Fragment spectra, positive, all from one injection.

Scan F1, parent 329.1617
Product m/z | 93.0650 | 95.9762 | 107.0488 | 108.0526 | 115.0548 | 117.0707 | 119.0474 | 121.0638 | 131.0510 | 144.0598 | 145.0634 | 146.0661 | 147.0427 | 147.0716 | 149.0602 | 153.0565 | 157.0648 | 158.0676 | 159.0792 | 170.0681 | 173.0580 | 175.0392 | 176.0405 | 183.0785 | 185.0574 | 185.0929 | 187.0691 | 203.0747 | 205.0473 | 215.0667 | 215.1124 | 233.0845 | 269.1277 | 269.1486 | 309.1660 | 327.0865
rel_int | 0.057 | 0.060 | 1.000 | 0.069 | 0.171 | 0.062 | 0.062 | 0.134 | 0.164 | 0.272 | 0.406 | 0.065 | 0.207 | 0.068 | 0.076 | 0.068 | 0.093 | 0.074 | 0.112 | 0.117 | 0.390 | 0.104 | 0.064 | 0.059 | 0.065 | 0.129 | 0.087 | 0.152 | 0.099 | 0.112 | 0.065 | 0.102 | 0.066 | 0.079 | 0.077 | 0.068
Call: Best ion formula, uncertain: C16H25O7+. This scan alone may not settle the call. RT 3.0 min.

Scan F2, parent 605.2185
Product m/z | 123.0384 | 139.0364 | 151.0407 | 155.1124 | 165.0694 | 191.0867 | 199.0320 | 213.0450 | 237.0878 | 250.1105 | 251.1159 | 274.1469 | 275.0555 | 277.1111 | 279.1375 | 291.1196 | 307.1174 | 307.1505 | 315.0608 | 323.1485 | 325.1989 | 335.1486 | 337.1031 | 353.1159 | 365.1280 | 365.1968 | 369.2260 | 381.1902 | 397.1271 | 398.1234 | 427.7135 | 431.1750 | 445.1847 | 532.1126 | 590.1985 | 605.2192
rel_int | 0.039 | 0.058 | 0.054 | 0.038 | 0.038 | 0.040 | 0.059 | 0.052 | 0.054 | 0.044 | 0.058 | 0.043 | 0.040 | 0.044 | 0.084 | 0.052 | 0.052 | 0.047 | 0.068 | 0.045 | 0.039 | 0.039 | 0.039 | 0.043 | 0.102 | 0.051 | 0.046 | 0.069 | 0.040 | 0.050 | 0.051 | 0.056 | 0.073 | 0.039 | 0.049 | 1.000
label | - | C5H8NaO3+ | - | - | C13H9+ | - | - | - | C14H14NaO2+ | - | - | - | C14H11O6+ | - | C19H19O2+ | C14H20NaO5+ | C16H19O6+ | C15H24NaO5+ | - | C17H23O6+ | - | - | C18H18NaO5+ | - | C11H25O13+ | C20H29O6+ | - | - | C20H22NaO7+ | - | - | C16H31O13+ | - | - | C27H35NaO13+• | precursor
Call: Tentatively Lyoniresinol 9'-glucoside, COc1cc(C2c3c(cc(OC)c(O)c3OC)CC(CO)C2COC2OC(CO)C(O)C(O)C2O)cc(OC)c1O or a related isomer (C28H38O13, [M+Na]+). This scan alone may not settle the call. RT 3.1 min.
Possible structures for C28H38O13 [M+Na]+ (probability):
Lyoniresinol 9'-glucoside, COc1cc(C2c3c(cc(OC)c(O)c3OC)CC(CO)C2COC2OC(CO)C(O)C(O)C2O)cc(OC)c1O, p=0.53
Lyoniresinol 9-glucoside, COc1cc(C2c3c(cc(OC)c(O)c3OC)CC(COC3OC(CO)C(O)C(O)C3O)C2CO)cc(OC)c1O, p=0.06
COc1cc(C2c3c(cc(OC)c(OC)c3O)CC(CO)C2COC2OC(CO)C(O)C(O)C2O)cc(OC)c1O, p=0.05
none of these, p=0.36

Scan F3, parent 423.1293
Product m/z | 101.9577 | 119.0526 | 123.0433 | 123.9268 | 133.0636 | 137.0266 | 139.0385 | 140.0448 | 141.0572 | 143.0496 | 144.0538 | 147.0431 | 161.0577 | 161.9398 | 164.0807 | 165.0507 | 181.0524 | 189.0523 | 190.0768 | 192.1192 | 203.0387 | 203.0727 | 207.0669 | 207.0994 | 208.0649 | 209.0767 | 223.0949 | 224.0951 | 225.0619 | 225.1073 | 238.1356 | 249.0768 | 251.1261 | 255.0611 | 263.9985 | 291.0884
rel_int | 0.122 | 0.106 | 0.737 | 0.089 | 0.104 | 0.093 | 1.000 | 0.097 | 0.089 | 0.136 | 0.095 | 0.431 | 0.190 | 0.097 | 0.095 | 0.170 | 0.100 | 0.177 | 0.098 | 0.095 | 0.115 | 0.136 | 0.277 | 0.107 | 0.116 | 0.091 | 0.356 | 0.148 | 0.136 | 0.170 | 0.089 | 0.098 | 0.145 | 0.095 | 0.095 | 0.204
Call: Tentatively Oc1ccc(C2Oc3cc(OC4OCC(O)C(O)C4O)cc(O)c3CC2O)cc1O or a related isomer (C20H22O10, [M+H]+). RT 2.6 min.

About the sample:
Source given for the study: Homo sapiens
MS platform: maXis
Study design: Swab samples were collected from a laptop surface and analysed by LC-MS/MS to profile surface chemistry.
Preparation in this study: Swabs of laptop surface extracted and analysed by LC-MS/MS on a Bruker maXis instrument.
Material: laptop surface swab
Setting: laptop surface
Dataset: laptop v3
